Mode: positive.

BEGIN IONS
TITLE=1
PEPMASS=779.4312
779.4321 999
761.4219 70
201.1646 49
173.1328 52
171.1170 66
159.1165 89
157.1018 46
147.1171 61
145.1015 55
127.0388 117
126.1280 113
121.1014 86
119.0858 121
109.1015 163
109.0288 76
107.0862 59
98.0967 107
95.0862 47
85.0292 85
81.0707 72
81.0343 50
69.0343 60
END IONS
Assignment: Neutral losses: H2O to 761.4219. Small ions: 171.1170 C13H15+, 127.0388 C6H7O3+, 126.1280 C8H16N+, 121.1014 C9H13+, 119.0858 C9H11+, 109.1015 C8H13+, 109.0288 C6H5O2+, 98.0967 C6H12N+. Energy setting: 27.5.

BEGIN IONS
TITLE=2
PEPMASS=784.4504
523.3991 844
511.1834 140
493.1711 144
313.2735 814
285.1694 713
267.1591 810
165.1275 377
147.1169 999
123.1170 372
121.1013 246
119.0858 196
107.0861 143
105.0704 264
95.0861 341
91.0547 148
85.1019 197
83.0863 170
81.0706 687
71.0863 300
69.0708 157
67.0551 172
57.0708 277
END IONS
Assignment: Tentatively the lipid SQDG 28:2;O2 (C37H66O14S, [M+NH4]+). Estimated probability 0.69. Energy setting: 27.5.

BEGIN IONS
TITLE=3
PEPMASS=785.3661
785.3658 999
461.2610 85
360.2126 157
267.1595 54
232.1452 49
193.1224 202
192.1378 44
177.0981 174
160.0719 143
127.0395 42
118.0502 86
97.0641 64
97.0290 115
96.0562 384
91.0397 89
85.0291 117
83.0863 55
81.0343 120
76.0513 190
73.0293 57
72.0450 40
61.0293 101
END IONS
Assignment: Neutral losses: C12H20O10 to 461.2610. Small ions: 127.0395 C6H7O3+, 118.0502 C4H8NO3+, 97.0290 C5H5O2+, 96.0562 C4H6N3+, 91.0397 C3H7O3+, 85.0291 C4H5O2+, 72.0450 C3H6NO+. Energy setting: 27.5.

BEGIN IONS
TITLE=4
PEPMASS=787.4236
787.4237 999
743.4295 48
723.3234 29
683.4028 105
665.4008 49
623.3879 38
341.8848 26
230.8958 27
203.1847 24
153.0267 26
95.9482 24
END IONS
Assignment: Best ion formula, uncertain: C41H64NaO13+. Energy setting: 27.5.

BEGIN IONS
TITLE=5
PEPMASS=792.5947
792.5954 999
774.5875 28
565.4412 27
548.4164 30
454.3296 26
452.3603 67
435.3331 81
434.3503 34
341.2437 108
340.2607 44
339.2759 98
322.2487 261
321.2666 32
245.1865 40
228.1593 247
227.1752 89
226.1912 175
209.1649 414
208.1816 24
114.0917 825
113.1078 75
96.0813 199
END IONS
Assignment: Small ions: 114.0917 C6H12NO+, 113.1078 C6H13N2+, 96.0813 C6H10N+. Energy setting: 27.5.

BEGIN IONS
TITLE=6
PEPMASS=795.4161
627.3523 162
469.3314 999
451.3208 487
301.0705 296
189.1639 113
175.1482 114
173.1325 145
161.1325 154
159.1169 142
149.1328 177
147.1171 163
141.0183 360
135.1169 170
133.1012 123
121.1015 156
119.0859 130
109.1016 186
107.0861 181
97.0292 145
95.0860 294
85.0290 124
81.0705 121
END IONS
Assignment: C41H63O15+; most likely C41H62O15 as [M+H]+. No structure assigned. Estimated probability 0.73. Energy setting: 27.5.
Possible structures for C41H62O15 [M+H]+ (probability): Cloversaponin V, CC1(C(=O)O)CC(=O)C2(C)CCC3(C)C(=CCC4C5(C)CCC(OC6OC(C(=O)O)C(O)C(O)C6OC6OCC(O)C(O)C6O)C(C)(CO)C5CCC43C)C2C1 0.18; none of these 0.82

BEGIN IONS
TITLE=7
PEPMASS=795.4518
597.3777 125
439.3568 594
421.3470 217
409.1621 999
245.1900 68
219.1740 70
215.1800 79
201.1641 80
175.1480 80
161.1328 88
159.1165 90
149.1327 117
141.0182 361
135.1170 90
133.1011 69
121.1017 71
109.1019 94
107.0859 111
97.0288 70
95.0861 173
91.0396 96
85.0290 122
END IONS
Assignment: Fragments: 439.3568 C30H47O2+, 141.0182 C6H5O4+. Composition C42H67O14+; not identified further. Estimated probability 0.99. Energy setting: 27.5.

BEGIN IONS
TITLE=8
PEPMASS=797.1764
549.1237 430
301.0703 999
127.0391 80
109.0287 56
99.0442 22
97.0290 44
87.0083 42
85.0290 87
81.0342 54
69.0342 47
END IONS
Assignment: Peaks explained: 549.1237 C25H25O14+, 301.0703 C16H13O6+, 127.0391 C6H7O3+, 85.0290 C4H5O2+. C34H37O22+; most likely C34H36O22 as [M+H]+. No structure assigned. Estimated probability 0.89. Energy setting: 27.5.

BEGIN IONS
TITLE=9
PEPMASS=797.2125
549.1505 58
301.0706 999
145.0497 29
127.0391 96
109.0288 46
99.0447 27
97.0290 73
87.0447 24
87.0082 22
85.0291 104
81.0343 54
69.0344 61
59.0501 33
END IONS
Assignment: Best ion formula, uncertain: C35H41O21+. Likely class: Flavonoids. Estimated probability 0.81. Energy setting: 27.5.

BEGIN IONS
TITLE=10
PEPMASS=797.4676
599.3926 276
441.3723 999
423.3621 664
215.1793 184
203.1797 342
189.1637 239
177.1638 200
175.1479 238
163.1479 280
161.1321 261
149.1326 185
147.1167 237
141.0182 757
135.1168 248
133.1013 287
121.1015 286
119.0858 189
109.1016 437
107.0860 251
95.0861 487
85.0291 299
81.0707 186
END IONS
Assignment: Peaks explained: 441.3723 C30H49O2+, 423.3621 C30H47O+, 141.0182 C6H5O4+, 95.0861 C7H11+. [M+H]+ of C42H68O14; a weak lead is Soyasaponin III, CC1(C)CC(O)C2(C)CCC3(C)C(=CCC4C5(C)CCC(OC6OC(C(=O)O)C(O)C(O)C6OC6OC(CO)C(O)C(O)C6O)C(C)(CO)C5CCC43C)C2C1 or something close to it. Estimated probability 0.52. Energy setting: 27.5.
Possible structures for C42H68O14 [M+H]+ (probability): Soyasaponin III, CC1(C)CC(O)C2(C)CCC3(C)C(=CCC4C5(C)CCC(OC6OC(C(=O)O)C(O)C(O)C6OC6OC(CO)C(O)C(O)C6O)C(C)(CO)C5CCC43C)C2C1 0.29; none of these 0.71

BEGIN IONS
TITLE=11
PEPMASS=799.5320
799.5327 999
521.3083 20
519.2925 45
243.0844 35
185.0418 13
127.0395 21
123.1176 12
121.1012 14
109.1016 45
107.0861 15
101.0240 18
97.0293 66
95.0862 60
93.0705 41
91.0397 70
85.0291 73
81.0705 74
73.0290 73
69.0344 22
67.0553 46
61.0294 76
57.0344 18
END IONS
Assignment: Small ions: 127.0395 C6H7O3+, 109.1016 C8H13+, 95.0862 C7H11+, 93.0705 C7H9+, 91.0397 C3H7O3+, 85.0291 C4H5O2+, 81.0705 C6H9+, 73.0290 C3H5O2+. Energy setting: 27.5.

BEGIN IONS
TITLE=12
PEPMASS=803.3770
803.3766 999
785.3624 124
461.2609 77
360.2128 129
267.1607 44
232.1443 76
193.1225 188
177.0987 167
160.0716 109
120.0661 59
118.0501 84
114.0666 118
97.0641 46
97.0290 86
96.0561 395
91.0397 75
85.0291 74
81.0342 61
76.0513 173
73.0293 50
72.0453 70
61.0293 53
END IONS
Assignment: Small ions: 120.0661 C4H10NO3+, 118.0501 C4H8NO3+, 114.0666 C4H8N3O+, 97.0290 C5H5O2+, 96.0561 C4H6N3+, 91.0397 C3H7O3+, 85.0291 C4H5O2+. Energy setting: 27.5.

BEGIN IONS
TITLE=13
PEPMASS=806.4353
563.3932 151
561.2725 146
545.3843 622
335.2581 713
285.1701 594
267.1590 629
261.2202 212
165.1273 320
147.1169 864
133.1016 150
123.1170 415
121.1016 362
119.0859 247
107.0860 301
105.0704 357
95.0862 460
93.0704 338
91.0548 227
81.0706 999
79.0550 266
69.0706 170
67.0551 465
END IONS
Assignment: Small ions: 165.1273 C11H17O+, 147.1169 C11H15+, 123.1170 C9H15+, 121.1016 C9H13+, 107.0860 C8H11+, 105.0704 C8H9+, 95.0862 C7H11+, 93.0704 C7H9+. Energy setting: 27.5.

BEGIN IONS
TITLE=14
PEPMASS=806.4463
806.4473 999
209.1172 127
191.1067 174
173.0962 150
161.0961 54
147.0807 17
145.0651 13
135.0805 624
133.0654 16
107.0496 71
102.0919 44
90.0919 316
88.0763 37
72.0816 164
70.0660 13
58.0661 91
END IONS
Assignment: Small ions: 135.0805 C9H11O+, 107.0496 C7H7O+, 102.0919 C5H12NO+, 90.0919 C4H12NO+, 88.0763 C4H10NO+. Energy setting: 27.5.

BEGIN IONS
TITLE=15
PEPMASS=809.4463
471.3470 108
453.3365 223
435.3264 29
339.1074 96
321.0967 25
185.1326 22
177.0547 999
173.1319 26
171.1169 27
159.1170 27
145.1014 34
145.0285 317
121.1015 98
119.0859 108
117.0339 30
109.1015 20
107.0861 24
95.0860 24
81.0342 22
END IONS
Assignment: C46H65O12+; most likely C46H64O12 as [M+H]+. No structure assigned. Estimated probability 0.84. Energy setting: 27.5.
Possible structures for C46H64O12 [M+H]+ (probability): COc1cc(C=CC(=O)OCC2OC(OC3CCC4C(=CCC5C4(C)C(=O)CC4(C)C6C(CC54C)OC(C=C(C)C)CC6(C)O)C3(C)C)C(O)C(O)C2O)ccc1O (in silico) 0.19; none of these 0.81

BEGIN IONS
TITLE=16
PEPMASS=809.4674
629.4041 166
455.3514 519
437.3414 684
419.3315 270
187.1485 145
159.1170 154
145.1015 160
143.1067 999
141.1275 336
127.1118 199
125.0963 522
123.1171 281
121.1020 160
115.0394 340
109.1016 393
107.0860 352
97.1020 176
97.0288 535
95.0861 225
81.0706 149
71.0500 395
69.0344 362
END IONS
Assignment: Assigned ions: 455.3514 C30H47O3+, 437.3414 C30H45O2+, 143.1067 C8H15O2+, 125.0963 C8H13O+, 97.0288 C5H5O2+, 71.0500 C4H7O+. C43H69O14+; most likely C43H68O14 as [M+H]+. No structure assigned. Likely class: Steroids and steroid derivatives. Estimated probability 0.84. Energy setting: 27.5.

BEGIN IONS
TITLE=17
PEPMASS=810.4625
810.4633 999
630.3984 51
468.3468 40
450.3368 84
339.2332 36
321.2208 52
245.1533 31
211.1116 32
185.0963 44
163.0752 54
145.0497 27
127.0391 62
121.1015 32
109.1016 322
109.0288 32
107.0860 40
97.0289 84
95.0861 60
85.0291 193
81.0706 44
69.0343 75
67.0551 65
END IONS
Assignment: Peaks explained: 450.3368 C30H44NO2+, 109.1016 C8H13+, 97.0289 C5H5O2+, 85.0291 C4H5O2+, 69.0343 C4H5O+, 67.0551 C5H7+. Best ion formula, uncertain: C42H68NO14+. Estimated probability 0.67. Energy setting: 27.5.

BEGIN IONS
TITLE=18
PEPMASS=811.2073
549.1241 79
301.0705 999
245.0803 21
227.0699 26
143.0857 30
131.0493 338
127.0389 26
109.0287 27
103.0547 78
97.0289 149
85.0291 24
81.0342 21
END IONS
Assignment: Small ions: 103.0547 C8H7+, 97.0289 C5H5O2+. Energy setting: 27.5.

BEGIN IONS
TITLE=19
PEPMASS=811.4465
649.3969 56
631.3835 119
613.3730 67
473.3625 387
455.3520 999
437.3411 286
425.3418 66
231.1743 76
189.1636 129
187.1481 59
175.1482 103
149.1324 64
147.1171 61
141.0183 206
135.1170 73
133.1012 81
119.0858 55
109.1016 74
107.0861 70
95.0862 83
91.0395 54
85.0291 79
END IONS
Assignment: Likely Spinasaponin B, CC1(C)CCC2(C(=O)O)CCC3(C)C(=CCC4C5(C)CCC(OC6OC(C(=O)O)C(O)C(OC7OC(CO)C(O)C(O)C7O)C6O)C(C)(CO)C5CCC43C)C2C1 or a close isomer (C42H66O15, [M+H]+). Estimated probability 0.82. Energy setting: 27.5.

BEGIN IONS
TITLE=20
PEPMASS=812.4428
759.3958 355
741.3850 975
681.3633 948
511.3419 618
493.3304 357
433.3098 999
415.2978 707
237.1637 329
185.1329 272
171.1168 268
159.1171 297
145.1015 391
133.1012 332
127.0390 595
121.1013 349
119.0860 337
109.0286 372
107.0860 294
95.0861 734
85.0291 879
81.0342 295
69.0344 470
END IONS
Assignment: Assigned ions: 741.3850 C41H57O12+, 681.3633 C39H53O10+, 433.3098 C30H41O2+. Best ion formula, uncertain: C41H66NO15+. Estimated probability 0.84. Energy setting: 27.5.

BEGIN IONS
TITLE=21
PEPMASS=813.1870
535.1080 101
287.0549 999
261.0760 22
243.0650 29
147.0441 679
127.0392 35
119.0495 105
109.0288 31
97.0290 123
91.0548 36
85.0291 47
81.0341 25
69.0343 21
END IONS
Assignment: Peaks explained: 287.0549 C15H11O6+, 147.0441 C9H7O2+. C38H37O20+; most likely C38H36O20 as [M+H]+. No structure assigned. Estimated probability 0.87. Energy setting: 27.5.

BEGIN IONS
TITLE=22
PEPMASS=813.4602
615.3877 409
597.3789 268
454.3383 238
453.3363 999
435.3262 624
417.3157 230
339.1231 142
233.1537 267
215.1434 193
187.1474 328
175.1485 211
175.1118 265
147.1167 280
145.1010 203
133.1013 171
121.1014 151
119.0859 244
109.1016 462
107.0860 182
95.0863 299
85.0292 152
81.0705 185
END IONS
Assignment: C42H69O15+; most likely C42H68O15 as [M+H]+. No structure assigned. Estimated probability 0.89. Energy setting: 27.5.

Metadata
Organism listed for the study: Astragalus membranaceus
Acquired on: Q Exactive
Study: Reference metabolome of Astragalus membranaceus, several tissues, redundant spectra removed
